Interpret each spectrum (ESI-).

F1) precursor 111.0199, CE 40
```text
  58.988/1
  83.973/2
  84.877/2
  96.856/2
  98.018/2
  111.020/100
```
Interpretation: Tentative composition C4H3N2O2-. tR 9.9 min.

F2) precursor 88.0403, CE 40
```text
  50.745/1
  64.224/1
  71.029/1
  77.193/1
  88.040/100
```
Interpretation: Tentative composition C3H6NO2-. May be an in-source fragment. tR 10.0 min.

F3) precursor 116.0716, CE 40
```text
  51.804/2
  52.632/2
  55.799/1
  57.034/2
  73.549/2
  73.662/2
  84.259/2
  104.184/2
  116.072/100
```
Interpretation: The ion is C5H10NO2-. A better scan would help confirm this. tR 10.0 min.

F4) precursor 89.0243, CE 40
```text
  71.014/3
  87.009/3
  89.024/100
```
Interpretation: Tentative composition C3H5O3-. A better scan would help confirm this. tR 10.0 min.

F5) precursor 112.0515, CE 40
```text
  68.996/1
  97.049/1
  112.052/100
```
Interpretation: Tentative composition C4H6N3O-. A better scan would help confirm this. tR 10.1 min.

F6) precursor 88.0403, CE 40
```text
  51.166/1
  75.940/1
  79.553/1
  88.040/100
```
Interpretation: Tentative composition C3H6NO2-. May be an in-source fragment. tR 10.2 min.

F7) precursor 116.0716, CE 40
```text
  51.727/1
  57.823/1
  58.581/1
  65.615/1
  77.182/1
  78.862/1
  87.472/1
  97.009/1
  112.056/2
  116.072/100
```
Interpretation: The ion is C5H10NO2-. A better scan would help confirm this. tR 10.2 min.

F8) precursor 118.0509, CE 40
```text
  59.014/6 [C2H3O2- (loss of C2H5NO)]
  72.009/79 [C2H2NO2- (loss of C2H6O)]
  74.025/100 [C2H4NO2- (loss of C2H4O)]
  118.051/59 [C4H8NO3- (precursor)]
```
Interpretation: [M-H]- of C4H9NO3; probably threonine, CC(O)C(N)C(=O)O or a near isomer. Confidence 0.70. tR 10.2 min.
Candidates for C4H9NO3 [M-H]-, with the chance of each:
- threonine, CC(O)C(N)C(=O)O: 49%
- 2,3-dihydroxybutanamide, CC(O)C(O)C(N)=O: 16%
- other: 35%

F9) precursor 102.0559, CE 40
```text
  59.014/4
  72.009/78 [C2H2NO2- (loss of C2H6)]
  74.025/100 [C2H4NO2- (loss of C2H4)]
  88.524/2
```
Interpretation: Ion C4H8NO2-, likely [M-H]- of C4H9NO2; structure open. A better scan would help confirm this. Confidence 0.91. tR 10.2 min.
Candidates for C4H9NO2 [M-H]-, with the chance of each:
- gamma-Aminobutyric acid, NCCCC(=O)O: 21%
- 3-amino-3-hydroxybutan-2-one, CC(=O)C(C)(N)O: 3%
- other: 76%

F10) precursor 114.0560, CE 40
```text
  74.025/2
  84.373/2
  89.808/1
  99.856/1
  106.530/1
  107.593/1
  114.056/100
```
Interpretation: Tentative composition C5H8NO2-. A better scan would help confirm this. tR 10.2 min.

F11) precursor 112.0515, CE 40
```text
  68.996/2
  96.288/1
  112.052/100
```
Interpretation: Tentative composition C4H6N3O-. A better scan would help confirm this. tR 10.2 min.

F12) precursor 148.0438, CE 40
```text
  59.035/30
  65.010/33
  74.025/68 [C2H4NO2- (loss of C3H6S)]
  88.040/87 [C3H6NO2- (loss of C2H4S)]
  100.040/67 [C4H6NO2- (loss of CH4S)]
  102.080/40
  148.043/100 [C5H10NO2S- (precursor)]
```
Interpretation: Ion C5H10NO2S-, likely [M-H]- of C5H11NO2S; structure open. Confidence 0.71. tR 10.2 min.
Candidates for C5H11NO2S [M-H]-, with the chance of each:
- 2-(2-sulfanylethylamino)propanoic acid, CC(NCCS)C(=O)O: 4%
- Methionine, CSCCC(N)C(=O)O: 4%
- 2-(2-methylsulfanylethylamino)acetic acid, CSCCNCC(=O)O (in silico): 3%
- other: 89%

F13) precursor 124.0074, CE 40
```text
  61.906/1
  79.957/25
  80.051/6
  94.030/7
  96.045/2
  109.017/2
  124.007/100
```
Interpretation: [M-H]- of C2H7NO3S; probably Taurine, NCCS(=O)(=O)O or a near isomer. Confidence 0.80. tR 10.3 min.
Candidates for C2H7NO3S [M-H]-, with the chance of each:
- Taurine, NCCS(=O)(=O)O: 50%
- dimethylsulfamic acid, CN(C)S(=O)(=O)O: 4%
- other: 46%

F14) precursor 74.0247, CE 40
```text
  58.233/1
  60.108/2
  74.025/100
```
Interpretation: Tentative composition C2H4NO2-. May be an in-source fragment. tR 10.3 min.

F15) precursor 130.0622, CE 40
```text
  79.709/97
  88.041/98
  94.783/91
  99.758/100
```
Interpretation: The ion is C4H8N3O2-. A better scan would help confirm this. The spectrum may be mixed. tR 10.3 min.

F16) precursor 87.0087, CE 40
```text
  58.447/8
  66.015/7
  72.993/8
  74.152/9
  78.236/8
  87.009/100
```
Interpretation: The ion is C3H3O3-. This ion alone may not settle the call. tR 10.3 min.

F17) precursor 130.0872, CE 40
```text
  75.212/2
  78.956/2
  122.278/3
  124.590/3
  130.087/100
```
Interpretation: The ion is C6H12NO2-. A better scan would help confirm this. tR 10.4 min.

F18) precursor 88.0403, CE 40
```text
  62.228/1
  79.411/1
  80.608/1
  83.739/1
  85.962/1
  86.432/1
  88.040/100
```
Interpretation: The ion is C3H6NO2-. May be an in-source fragment. tR 10.4 min.

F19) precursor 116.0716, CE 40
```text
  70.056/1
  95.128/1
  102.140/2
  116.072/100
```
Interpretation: Tentative composition C5H10NO2-. tR 10.4 min.

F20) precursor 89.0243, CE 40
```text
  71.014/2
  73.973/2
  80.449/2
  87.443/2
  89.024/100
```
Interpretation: Tentative composition C3H5O3-. A better scan would help confirm this. tR 10.4 min.

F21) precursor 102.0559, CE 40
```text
  72.009/77 [C2H2NO2- (loss of C2H6)]
  74.025/100 [C2H4NO2- (loss of C2H4)]
```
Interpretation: Ion C4H8NO2-, likely [M-H]- of C4H9NO2; structure open. A better scan would help confirm this. Confidence 0.90. tR 10.4 min.
Candidates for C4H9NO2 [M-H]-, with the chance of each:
- gamma-Aminobutyric acid, NCCCC(=O)O: 10%
- other: 90%

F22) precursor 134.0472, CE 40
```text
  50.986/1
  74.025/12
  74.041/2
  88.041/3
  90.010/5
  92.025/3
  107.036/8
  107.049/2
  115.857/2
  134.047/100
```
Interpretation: The ion is C5H4N5-. tR 10.4 min.

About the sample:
Organism listed for the study: Homo sapiens
Instrument: Thermo Q Exactive Plus Orbitrap
Sample: chromatography: HILIC; Water''s Xbridge amide (100 x 3mm, 3.5 um); material: Brain
Study: Title: Myeloid cell-derived creatine in the hypoxic niche promotes glioblastoma growth
Repository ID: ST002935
